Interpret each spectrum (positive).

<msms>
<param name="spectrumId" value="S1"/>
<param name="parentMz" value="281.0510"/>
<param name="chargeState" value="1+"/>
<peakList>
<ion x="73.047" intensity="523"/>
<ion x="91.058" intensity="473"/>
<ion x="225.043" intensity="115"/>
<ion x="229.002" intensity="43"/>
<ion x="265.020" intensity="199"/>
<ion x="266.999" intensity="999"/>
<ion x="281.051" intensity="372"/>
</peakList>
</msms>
Likely siloxane background ion. Estimated probability 0.95. It comes off at 0.0 min.

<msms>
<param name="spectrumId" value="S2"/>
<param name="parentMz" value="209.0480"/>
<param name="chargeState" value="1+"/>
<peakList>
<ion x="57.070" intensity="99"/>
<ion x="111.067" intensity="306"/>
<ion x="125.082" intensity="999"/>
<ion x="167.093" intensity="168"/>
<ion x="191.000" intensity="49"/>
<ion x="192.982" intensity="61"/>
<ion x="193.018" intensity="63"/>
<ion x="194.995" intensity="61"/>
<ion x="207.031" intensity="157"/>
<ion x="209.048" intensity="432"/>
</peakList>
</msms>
Likely siloxane background ion. This scan alone may not settle the call. Estimated probability 0.93. It comes off at 0.0 min.

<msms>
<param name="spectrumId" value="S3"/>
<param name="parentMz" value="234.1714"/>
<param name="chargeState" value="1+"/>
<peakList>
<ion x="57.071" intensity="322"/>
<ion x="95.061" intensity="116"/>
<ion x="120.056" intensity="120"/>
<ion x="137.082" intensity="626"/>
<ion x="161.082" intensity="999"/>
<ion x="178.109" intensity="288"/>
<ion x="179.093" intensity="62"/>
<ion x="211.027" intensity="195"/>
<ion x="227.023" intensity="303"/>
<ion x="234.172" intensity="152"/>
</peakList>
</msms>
C12H20N5+; most likely C12H19N5 as [M+H]+. No structure assigned. Estimated probability 0.75. It comes off at 0.1 min.
Peak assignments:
  234.172 C12H20N5+ (precursor)
  178.109 C8H12N5+ (C4H8 lost)
  161.082 C8H9N4+ (C4H11N lost)
  137.082 C6H9N4+ (C6H11N lost)
  120.056 C6H6N3+ (C6H14N2 lost)
  95.061 C5H7N2+ (C7H13N3 lost)
  57.071 C4H9+ (C8H11N5 lost)

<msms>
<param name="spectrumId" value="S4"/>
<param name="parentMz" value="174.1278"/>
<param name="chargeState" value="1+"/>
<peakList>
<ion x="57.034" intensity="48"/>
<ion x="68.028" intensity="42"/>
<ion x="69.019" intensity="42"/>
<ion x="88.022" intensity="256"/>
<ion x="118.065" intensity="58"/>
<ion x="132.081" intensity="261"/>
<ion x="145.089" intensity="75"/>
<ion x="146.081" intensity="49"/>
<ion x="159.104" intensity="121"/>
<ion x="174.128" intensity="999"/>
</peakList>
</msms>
Ion formula C12H16N+; adduct and structure open. This scan alone may not settle the call. Estimated probability 0.98. It comes off at 0.1 min.
Peak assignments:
  174.128 C12H16N+ (precursor)
  159.104 C11H13N+•
  145.089 C10H11N+•
  132.081 C9H10N+ (C3H6 lost)
  118.065 C8H8N+ (C4H8 lost)
Candidates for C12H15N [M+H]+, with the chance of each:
  2,2,4-Trimethyl-1,2-dihydroquinoline, CC1=CC(C)(C)Nc2ccccc21, p=0.34
  other, p=0.66

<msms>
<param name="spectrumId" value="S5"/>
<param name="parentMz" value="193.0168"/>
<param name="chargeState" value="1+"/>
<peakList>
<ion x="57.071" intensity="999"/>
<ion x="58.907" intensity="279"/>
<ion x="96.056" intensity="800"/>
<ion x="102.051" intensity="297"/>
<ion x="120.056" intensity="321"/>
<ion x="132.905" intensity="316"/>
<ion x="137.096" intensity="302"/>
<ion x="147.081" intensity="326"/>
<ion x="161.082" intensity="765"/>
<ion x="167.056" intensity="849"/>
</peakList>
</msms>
Likely siloxane background ion. This scan alone may not settle the call. Estimated probability 0.93. It comes off at 0.2 min.

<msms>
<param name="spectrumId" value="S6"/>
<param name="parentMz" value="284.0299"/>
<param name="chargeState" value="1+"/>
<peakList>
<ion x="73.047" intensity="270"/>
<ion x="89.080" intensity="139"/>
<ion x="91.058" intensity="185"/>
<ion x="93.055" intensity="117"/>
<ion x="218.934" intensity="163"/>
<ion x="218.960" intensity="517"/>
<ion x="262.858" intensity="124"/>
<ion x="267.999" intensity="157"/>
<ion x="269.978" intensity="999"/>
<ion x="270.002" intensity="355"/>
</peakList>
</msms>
Likely inorganic or metal-containing ion. This scan alone may not settle the call. Estimated probability 0.78. It comes off at 0.2 min.

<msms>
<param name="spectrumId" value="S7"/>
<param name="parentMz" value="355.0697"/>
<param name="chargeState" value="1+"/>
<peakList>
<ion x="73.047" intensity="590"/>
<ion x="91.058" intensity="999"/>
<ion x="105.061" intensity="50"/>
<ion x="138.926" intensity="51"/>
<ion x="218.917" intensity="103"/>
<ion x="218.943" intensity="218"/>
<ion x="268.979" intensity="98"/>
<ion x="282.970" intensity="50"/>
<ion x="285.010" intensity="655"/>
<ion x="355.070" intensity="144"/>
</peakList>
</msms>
Likely siloxane background ion. Estimated probability 0.95. It comes off at 0.3 min.

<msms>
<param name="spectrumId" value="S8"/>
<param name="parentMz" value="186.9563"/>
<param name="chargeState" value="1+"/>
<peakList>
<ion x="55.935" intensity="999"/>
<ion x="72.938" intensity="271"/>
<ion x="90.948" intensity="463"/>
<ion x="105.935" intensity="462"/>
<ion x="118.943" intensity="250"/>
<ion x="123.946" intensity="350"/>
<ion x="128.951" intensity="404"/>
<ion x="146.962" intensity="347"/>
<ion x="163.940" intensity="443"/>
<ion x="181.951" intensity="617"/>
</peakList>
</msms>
Likely inorganic or metal-containing ion. Estimated probability 0.80. It comes off at 0.3 min.

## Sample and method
Source given for the study: environmental samples
Mass spectrometer: Q Exactive
Preparation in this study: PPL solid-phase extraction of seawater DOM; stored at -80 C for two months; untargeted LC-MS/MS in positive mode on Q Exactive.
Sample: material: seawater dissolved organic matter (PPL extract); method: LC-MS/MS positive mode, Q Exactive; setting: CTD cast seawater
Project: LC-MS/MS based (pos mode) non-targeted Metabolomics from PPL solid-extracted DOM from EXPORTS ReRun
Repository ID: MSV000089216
